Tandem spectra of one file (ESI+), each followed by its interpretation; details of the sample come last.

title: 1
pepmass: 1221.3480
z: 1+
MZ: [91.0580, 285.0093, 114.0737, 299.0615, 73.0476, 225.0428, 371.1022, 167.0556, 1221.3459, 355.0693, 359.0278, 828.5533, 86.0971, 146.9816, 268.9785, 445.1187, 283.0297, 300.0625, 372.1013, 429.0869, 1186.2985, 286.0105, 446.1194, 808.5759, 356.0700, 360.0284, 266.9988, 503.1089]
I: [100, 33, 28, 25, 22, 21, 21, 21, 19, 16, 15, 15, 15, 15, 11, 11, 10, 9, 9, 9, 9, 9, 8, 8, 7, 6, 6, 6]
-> Reads as siloxane background ion. Estimated probability 0.95. Retention 907 s.

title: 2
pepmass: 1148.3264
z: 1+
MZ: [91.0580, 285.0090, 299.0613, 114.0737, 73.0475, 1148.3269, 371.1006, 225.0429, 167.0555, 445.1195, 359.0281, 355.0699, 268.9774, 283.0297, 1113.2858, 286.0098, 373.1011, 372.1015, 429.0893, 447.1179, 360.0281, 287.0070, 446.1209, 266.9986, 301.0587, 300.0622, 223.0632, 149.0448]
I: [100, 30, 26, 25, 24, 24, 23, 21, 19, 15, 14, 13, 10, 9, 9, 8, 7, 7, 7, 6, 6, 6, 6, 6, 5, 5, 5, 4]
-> Reads as siloxane background ion. Estimated probability 0.95. Retention 914 s.

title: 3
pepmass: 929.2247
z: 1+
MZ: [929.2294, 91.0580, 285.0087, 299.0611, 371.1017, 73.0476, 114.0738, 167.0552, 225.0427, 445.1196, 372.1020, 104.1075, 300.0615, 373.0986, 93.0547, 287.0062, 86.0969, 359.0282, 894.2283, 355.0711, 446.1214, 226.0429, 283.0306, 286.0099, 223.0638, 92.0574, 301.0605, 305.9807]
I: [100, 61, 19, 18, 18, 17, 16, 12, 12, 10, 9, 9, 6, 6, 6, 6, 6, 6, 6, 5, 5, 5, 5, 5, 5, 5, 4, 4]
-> No formula scored well. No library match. Retention 915 s.

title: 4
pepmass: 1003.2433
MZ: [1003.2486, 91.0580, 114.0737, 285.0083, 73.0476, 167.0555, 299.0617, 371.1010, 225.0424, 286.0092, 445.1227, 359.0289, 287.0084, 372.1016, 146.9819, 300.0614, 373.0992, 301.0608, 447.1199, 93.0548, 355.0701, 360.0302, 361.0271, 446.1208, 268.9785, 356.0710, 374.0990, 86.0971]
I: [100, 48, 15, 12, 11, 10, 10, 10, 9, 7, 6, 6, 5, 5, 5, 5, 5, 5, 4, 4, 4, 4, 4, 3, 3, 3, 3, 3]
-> No formula scored well. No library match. Retention 919 s.

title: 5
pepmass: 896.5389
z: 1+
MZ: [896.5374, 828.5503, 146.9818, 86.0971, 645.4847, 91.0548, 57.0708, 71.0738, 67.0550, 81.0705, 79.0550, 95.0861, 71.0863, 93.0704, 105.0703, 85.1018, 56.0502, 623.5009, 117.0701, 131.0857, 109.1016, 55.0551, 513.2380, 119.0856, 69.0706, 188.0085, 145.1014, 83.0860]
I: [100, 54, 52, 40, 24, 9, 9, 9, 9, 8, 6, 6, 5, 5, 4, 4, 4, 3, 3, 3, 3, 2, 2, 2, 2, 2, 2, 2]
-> No formula scored well. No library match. Retention 920 s.

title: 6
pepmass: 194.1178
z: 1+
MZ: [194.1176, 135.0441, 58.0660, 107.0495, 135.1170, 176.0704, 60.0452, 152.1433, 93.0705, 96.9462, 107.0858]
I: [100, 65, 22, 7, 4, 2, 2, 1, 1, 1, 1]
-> Losses from the precursor: C3H9N to 135.0441. [M]+ of C11H16NO2; best candidate, uncertain: (4-carboxyphenyl)methyl-trimethylazanium, C[N+](C)(C)Cc1ccc(C(=O)O)cc1. Estimated probability 0.57. Retention 924 s.
Ranked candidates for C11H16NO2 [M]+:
(4-carboxyphenyl)methyl-trimethylazanium, C[N+](C)(C)Cc1ccc(C(=O)O)cc1 (57%)
(3-carboxyphenyl)methyl-trimethylazanium, C[N+](C)(C)Cc1cccc(C(=O)O)c1 (6%)
not listed (37%)

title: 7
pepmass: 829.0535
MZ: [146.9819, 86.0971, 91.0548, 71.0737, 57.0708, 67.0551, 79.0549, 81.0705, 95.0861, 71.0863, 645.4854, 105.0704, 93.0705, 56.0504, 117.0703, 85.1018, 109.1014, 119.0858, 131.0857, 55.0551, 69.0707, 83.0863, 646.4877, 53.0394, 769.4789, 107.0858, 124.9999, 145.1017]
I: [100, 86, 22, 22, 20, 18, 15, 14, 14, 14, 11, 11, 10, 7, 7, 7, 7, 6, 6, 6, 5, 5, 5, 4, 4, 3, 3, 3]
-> No formula scored well. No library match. Retention 927 s.

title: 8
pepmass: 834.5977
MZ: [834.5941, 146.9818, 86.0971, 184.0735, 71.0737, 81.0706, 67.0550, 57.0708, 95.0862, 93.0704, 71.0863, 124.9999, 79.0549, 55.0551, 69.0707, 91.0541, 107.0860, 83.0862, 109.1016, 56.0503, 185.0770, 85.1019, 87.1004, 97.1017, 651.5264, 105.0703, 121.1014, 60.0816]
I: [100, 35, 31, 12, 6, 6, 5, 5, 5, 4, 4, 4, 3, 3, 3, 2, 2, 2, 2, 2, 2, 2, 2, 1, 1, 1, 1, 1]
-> No formula scored well. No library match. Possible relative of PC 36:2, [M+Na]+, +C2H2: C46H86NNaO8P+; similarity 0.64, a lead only. Retention 928 s.

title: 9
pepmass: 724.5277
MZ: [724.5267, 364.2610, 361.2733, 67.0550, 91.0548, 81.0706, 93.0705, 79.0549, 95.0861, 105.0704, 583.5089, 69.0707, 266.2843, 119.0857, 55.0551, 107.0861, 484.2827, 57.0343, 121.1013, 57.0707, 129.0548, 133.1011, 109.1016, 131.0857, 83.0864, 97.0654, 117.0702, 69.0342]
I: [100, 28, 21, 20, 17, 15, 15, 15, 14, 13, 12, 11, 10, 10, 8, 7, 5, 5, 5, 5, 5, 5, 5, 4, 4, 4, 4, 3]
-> Peaks explained: 91.0548 C7H7+, 81.0706 C6H9+, 67.0550 C5H7+. The ion is C41H75NO7P+. Class: Glycerophospholipids. Estimated probability 1.00. Retention 931 s.

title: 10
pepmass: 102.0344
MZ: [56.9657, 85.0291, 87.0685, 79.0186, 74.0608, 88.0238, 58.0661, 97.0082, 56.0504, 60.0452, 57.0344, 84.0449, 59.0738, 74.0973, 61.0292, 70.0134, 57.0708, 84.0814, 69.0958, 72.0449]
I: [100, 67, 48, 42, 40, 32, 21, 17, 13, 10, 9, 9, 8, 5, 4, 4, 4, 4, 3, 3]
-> No formula scored well. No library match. Retention 949 s.

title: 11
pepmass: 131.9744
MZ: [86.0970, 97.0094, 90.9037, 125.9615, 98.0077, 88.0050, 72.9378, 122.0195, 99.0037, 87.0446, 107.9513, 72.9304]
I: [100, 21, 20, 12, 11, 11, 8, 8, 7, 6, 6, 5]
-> No formula scored well. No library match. Retention 966 s.

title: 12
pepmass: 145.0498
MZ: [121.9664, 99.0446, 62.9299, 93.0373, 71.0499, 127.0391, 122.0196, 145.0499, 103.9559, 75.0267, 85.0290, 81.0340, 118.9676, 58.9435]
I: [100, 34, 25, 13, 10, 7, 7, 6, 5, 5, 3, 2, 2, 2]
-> Losses from the precursor: CH2O2 to 99.0446. The ion is C6H9O4+. Some main peaks are unassigned, so the spectrum may be mixed. Retention 1003 s.

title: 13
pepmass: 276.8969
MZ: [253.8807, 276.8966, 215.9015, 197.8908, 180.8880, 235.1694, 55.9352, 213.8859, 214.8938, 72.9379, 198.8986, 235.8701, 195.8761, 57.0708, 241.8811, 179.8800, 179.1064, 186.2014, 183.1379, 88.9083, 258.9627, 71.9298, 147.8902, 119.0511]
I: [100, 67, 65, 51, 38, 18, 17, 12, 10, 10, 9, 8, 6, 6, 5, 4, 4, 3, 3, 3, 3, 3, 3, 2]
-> Reads as inorganic or metal-containing ion. Estimated probability 0.80. Retention 1011 s.

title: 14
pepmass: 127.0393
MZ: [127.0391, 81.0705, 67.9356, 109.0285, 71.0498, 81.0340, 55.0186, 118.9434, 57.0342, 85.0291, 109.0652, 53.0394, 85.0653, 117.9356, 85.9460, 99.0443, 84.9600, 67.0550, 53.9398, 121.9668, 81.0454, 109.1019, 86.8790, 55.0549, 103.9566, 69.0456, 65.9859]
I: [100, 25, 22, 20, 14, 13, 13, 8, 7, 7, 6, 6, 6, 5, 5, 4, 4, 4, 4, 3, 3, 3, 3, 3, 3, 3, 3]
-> Losses from the precursor: H2O to 109.0285, C2H2O to 85.0291, CH2O2 to 81.0340, C2H2O3 to 53.0394. The ion is C6H7O3+. Retention 1011 s.

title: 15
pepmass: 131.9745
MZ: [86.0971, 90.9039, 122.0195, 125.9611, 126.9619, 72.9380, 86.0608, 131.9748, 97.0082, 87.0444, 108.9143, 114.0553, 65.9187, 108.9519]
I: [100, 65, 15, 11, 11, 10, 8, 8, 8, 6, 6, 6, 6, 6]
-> No formula scored well. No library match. Retention 1014 s.

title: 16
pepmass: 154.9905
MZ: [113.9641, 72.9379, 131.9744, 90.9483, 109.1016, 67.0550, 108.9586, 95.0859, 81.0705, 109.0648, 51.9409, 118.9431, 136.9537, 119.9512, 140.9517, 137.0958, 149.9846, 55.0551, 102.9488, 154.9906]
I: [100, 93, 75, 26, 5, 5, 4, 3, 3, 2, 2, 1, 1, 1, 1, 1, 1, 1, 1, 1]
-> Reads as inorganic or metal-containing ion. Estimated probability 0.80. Retention 1030 s.

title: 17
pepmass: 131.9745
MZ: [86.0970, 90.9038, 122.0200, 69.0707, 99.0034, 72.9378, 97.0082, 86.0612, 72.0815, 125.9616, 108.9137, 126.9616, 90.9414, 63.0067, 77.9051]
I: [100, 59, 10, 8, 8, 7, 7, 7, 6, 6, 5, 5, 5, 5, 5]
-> No formula scored well. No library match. Retention 1039 s.

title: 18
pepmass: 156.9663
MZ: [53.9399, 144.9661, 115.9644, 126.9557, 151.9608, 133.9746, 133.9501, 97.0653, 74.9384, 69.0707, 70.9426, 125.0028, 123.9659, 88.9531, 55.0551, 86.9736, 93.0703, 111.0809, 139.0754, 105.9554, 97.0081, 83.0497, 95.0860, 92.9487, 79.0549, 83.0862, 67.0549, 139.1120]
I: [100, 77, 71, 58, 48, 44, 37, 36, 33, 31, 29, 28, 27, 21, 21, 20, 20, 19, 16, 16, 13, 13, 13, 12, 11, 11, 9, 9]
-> Reads as inorganic or metal-containing ion. Estimated probability 0.80. Retention 1055 s.

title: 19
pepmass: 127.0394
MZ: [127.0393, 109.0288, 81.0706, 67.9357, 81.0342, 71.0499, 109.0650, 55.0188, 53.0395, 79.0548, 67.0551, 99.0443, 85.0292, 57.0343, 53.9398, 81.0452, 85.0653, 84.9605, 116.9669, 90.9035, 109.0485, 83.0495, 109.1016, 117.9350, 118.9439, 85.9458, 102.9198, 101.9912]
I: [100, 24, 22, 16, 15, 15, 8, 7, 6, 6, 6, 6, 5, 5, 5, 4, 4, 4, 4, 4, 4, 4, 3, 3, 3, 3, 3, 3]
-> Losses from the precursor: H2O to 109.0288, CO to 99.0443, CH2O2 to 81.0342, C2H2O3 to 53.0395. The ion is C6H7O3+. Retention 1063 s.

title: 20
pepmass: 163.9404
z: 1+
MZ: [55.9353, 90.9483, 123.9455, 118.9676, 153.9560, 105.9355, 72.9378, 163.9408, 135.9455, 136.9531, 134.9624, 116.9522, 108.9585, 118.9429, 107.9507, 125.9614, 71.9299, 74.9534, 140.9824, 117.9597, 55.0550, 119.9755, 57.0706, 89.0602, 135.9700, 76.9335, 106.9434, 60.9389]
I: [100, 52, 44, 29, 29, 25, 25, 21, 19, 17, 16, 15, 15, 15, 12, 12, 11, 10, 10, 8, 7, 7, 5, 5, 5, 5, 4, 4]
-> Reads as inorganic or metal-containing ion. Estimated probability 0.80. Retention 1080 s.

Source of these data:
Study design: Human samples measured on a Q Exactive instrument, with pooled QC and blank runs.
Method: Q Exactive
Run type: blank
Title: data grenoble-08-06-2020-blabla
Tags: chu
